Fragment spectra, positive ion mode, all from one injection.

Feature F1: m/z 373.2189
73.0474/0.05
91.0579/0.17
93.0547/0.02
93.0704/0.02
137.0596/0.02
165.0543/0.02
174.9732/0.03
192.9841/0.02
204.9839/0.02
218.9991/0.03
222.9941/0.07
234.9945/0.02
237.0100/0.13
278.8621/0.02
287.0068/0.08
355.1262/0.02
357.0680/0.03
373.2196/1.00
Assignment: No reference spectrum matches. No formula scored well. Fragments with one fitting formula: 93.0704 C7H9+, 93.0547 C3H9O3+. RT 9.7 min.

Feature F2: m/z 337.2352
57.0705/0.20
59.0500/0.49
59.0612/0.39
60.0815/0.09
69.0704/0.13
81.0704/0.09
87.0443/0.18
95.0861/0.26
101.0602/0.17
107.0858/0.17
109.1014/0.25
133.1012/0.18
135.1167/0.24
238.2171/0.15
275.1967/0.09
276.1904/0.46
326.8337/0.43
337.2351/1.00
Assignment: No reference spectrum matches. No formula scored well. Fragments with one fitting formula: 135.1167 C10H15+, 133.1012 C10H13+, 109.1014 C8H13+, 107.0858 C8H11+, 101.0602 C5H9O2+, 95.0861 C7H11+, 87.0443 C4H7O2+, 81.0704 C6H9+, 69.0704 C5H9+, 60.0815 C3H10N+, 59.0612 C2H7N2+, 59.0500 C3H7O+, 57.0705 C4H9+. RT 9.9 min.

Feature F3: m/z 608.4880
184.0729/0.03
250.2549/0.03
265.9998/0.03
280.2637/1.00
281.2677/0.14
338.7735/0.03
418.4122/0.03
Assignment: Best ion formula, uncertain: C36H66NO6+. RT 10.0 min.
Peak assignments: m/z 280.2637 C18H34NO+

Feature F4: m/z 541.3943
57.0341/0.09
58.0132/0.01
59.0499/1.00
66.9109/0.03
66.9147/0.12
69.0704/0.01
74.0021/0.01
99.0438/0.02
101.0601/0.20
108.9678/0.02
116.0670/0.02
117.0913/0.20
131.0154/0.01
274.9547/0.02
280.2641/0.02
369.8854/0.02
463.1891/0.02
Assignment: Likely PPG (9), CC(O)COC(C)COC(C)COC(C)COC(C)COC(C)COC(C)COC(C)COC(C)CO (C27H56O10, [M+H]+). Class: Organooxygen compounds. RT 10.0 min.
Peak assignments: m/z 117.0913 C6H13O2+; m/z 101.0601 C5H9O2+; m/z 59.0499 C3H7O+; m/z 57.0341 C3H5O+
Ranked candidates for C27H56O10 [M+H]+: PPG (9), CC(O)COC(C)COC(C)COC(C)COC(C)COC(C)COC(C)COC(C)COC(C)CO, p=70%; none of these, p=30%

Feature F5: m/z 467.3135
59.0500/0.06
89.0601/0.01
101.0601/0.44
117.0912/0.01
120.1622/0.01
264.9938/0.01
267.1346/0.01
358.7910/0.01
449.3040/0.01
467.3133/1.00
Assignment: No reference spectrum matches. Ranked ion formulas (unconfirmed): C23H48O7P+ (score 0.85, explains 74%); C28H44NaO4+ (score 0.11, explains 74%). If right, neutral C23H47O7P, [M+H]+. Under C23H48O7P+: main product ions: 101.0601 C5H9O2+, 59.0500 C3H7O+. RT 9.8 min.

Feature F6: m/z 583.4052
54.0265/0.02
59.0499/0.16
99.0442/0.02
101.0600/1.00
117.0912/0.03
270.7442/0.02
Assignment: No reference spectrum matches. Ranked ion formulas (unconfirmed): C29H59O11+ (score 0.71, explains 85%). If right, neutral C29H58O11, [M+H]+. Under C29H59O11+: assigned ions: 101.0600 C5H9O2+, 59.0499 C3H7O+. RT 9.7 min.

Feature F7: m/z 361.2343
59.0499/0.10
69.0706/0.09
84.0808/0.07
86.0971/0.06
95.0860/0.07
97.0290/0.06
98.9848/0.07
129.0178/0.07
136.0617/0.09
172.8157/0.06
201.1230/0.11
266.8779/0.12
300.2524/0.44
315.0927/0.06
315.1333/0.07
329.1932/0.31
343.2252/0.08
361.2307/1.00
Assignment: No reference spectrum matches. No formula scored well. Neutral losses: H2O to 343.2252. Fragments with one fitting formula: 97.0290 C5H5O2+, 95.0860 C7H11+, 86.0971 C5H12N+, 84.0808 C5H10N+, 69.0706 C5H9+, 59.0499 C3H7O+. Possible markers: 84.0808 (lysine or pipecolate immonium). RT 9.6 min.

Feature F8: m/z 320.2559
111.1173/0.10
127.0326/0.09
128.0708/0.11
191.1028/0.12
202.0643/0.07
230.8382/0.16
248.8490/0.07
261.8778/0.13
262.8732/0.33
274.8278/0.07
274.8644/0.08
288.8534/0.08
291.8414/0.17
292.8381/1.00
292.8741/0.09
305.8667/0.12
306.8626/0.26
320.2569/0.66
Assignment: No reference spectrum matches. No formula scored well. Fragments with one fitting formula: 128.0708 C6H10NO2+, 111.1173 C8H15+. RT 9.9 min.

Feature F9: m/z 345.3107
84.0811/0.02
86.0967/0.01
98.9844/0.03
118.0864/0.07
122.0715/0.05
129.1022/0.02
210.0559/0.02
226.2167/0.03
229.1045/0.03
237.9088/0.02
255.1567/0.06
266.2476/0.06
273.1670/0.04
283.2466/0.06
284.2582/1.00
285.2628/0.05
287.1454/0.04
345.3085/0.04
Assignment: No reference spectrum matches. Ranked ion formulas (unconfirmed): C19H41N2O3+ (score 0.42, explains 50%). Fragments with one fitting formula: 118.0864 C5H12NO2+. RT 9.8 min.

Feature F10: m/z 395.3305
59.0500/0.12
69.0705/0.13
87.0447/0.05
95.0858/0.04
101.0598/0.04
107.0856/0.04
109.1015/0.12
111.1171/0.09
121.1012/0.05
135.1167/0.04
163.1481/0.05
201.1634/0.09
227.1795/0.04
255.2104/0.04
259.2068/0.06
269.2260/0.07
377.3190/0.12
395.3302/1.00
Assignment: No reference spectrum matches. No formula scored well. Fragments with one fitting formula: 163.1481 C12H19+, 135.1167 C10H15+, 121.1012 C9H13+, 111.1171 C8H15+, 109.1015 C8H13+, 107.0856 C8H11+, 101.0598 C5H9O2+, 95.0858 C7H11+, 87.0447 C4H7O2+, 69.0705 C5H9+, 59.0500 C3H7O+. RT 9.6 min.

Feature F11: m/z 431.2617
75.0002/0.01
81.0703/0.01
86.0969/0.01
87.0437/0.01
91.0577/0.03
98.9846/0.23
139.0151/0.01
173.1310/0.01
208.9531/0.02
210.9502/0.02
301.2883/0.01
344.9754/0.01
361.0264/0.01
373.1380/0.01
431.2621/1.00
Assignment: Best ion formula, uncertain: C20H40NaO8+. This ion alone may not settle the call. RT 9.8 min.

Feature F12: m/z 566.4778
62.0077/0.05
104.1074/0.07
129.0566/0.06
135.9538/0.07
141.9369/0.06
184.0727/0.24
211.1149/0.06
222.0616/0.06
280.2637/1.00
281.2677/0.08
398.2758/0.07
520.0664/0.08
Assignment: Best ion formula, uncertain: C34H64NO5+. A better scan would help confirm this. RT 10.0 min.
Peak assignments: m/z 280.2637 C18H34NO+; m/z 184.0727 C9H12O4+•

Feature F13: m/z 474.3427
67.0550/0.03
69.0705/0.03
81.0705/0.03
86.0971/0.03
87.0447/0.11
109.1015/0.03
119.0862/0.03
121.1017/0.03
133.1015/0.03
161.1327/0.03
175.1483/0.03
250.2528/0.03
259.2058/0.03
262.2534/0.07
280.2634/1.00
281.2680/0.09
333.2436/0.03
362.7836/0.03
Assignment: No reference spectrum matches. Ranked ion formulas (unconfirmed): C25H48NO7+ (score 0.64, explains 86%). Under C25H48NO7+: fragment formulas: 280.2634 C18H34NO+, 262.2534 C18H32N+, 87.0447 C4H7O2+. RT 9.3 min.

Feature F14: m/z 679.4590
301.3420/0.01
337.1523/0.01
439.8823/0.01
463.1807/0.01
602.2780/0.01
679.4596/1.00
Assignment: Composition C33H68NaO12+; not identified further. This ion alone may not settle the call. RT 9.6 min.

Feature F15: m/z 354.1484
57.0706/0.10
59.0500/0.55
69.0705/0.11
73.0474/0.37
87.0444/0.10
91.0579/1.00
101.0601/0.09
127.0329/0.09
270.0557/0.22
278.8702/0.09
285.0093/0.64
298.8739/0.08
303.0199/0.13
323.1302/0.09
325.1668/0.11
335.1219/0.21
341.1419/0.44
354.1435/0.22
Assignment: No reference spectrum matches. No formula scored well. Fragments with one fitting formula: 101.0601 C5H9O2+, 87.0444 C4H7O2+, 69.0705 C5H9+, 59.0500 C3H7O+, 57.0706 C4H9+. RT 10.1 min.

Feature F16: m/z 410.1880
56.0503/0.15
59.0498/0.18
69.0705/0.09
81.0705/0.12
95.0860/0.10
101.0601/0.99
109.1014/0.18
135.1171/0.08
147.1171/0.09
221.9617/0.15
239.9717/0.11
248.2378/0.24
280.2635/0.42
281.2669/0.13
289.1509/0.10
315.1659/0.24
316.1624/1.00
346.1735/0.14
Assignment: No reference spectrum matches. No formula scored well. Neutral losses: CH2O2 + H2O to 346.1735. Fragments with one fitting formula: 147.1171 C11H15+, 135.1171 C10H15+, 109.1014 C8H13+, 101.0601 C5H9O2+, 95.0860 C7H11+, 81.0705 C6H9+, 69.0705 C5H9+, 59.0498 C3H7O+, 56.0503 C3H6N+. RT 10.0 min.

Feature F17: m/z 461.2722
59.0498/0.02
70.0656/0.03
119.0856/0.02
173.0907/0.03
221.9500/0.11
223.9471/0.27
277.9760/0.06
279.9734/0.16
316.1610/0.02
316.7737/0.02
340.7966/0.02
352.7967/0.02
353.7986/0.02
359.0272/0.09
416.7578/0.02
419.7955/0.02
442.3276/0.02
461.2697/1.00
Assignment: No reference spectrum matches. No formula scored well. Fragments with one fitting formula: 119.0856 C9H11+, 70.0656 C4H8N+, 59.0498 C3H7O+. RT 9.9 min.

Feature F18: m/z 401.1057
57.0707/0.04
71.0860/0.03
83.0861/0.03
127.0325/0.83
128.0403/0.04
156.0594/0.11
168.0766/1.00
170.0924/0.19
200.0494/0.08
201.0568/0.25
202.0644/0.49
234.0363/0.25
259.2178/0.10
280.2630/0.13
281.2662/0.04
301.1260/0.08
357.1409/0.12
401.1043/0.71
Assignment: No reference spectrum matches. Ranked ion formulas (unconfirmed): C14H21N6O4S2+ (score 0.08, explains 81%). Fragments with one fitting formula: 170.0924 C7H12N3O2+, 168.0766 C7H10N3O2+. RT 10.0 min.

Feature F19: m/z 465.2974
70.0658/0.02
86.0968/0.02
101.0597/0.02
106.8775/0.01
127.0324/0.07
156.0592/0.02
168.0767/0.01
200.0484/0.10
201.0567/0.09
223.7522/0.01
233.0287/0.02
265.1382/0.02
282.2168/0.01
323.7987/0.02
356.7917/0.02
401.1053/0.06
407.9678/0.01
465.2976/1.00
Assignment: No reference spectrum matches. No formula scored well. Fragments with one fitting formula: 168.0767 C7H10N3O2+, 101.0597 C5H9O2+, 86.0968 C5H12N+, 70.0658 C4H8N+. Possible markers: 86.0968 (leucine or isoleucine immonium), 70.0658 (proline immonium). RT 9.3 min.

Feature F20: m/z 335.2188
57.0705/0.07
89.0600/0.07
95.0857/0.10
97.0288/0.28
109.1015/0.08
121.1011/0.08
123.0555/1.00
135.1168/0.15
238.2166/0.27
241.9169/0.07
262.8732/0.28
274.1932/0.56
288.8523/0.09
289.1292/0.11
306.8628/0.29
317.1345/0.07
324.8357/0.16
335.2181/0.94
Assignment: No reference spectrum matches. Ranked ion formulas (unconfirmed): C16H27N6O2+ (score 0.54, explains 64%). If right, neutral C16H26N6O2, [M+H]+. Under C16H27N6O2+: fragment formulas: 135.1168 C10H15+, 123.0555 C6H7N2O+, 121.1011 C9H13+, 109.1015 C8H13+, 97.0288 C5H5O2+, 95.0857 C7H11+, 57.0705 C4H9+. RT 9.3 min.

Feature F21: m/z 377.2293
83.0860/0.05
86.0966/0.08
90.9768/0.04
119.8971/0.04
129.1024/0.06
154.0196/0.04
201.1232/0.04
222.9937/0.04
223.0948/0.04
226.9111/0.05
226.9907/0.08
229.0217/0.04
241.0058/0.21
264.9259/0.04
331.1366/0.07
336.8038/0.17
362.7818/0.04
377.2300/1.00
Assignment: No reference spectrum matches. No formula scored well. Fragments with one fitting formula: 129.1024 C6H13N2O+, 86.0966 C5H12N+, 83.0860 C6H11+. Possible markers: 86.0966 (leucine or isoleucine immonium). RT 9.8 min.

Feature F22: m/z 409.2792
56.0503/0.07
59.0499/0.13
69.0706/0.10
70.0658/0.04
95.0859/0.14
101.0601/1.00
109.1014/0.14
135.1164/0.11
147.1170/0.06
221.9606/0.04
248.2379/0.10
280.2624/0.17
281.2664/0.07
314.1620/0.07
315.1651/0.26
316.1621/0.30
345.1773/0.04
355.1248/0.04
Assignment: Composition C20H41O8+; not identified further. A better scan would help confirm this. RT 9.9 min.
Peak assignments: m/z 147.1170 C11H15+; m/z 135.1164 C10H15+; m/z 109.1014 C8H13+; m/z 101.0601 C5H9O2+; m/z 95.0859 C7H11+; m/z 69.0706 C5H9+; m/z 59.0499 C3H7O+
Ranked candidates for C20H40O8 [M+H]+: CC(=O)OCC(C)OCC(C)OCC(C)OCC(C)OCC(C)OCC(C)O (in silico), p=9%; CC(=O)OC(C)COC(C)COC(C)COC(C)COC(C)COC(C)CO (in silico), p=6%; none of these, p=85%

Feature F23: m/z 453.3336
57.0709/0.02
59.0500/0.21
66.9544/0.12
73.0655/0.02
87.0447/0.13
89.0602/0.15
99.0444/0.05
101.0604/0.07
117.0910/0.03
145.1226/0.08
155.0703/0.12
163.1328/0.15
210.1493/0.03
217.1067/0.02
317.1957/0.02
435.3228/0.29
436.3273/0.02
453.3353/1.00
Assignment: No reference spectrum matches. Ranked ion formulas (unconfirmed): C25H45N2O5+ (score 0.69, explains 84%); C28H46NaO3+ (score 0.21, explains 75%); C23H50O6P+ (score 0.10, explains 78%). If right, neutral C25H44N2O5, [M+H]+. Under C25H45N2O5+: fragment formulas: 435.3228 C25H43N2O4+, 217.1067 C10H17O5+, 210.1493 C12H20NO2+, 163.1328 C8H19O3+, 155.0703 C8H11O3+, 145.1226 C8H17O2+, 117.0910 C6H13O2+, 101.0604 C5H9O2+, 99.0444 C5H7O2+, 87.0447 C4H7O2+, 73.0655 C4H9O+, 59.0500 C3H7O+, 57.0709 C4H9+. RT 9.6 min.

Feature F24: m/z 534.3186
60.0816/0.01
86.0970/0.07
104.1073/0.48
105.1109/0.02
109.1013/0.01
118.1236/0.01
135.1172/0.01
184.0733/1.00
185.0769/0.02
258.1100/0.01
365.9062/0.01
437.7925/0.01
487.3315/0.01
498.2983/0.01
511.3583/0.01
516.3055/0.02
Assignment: Probably PC 18:2, C26H48NO8P, as [M+H]+. RT 9.8 min.
Peak assignments: m/z 184.0733 C5H15NO4P+; m/z 104.1073 C5H14NO+; m/z 86.0970 C5H12N+

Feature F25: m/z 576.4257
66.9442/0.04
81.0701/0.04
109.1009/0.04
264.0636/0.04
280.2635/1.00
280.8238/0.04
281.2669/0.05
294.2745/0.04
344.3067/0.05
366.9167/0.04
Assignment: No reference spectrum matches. Ranked ion formulas (unconfirmed): C34H58NO6+ (score 0.49, explains 56%). RT 9.9 min.

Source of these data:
Species: Bathymodiolus azoricus
Mass spectrometer: Q Exactive
Preparation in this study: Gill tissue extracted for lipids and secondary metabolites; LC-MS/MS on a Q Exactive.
This injection: material: gill tissue
Study: Bathymodiolus comp
Tags: metabolomics
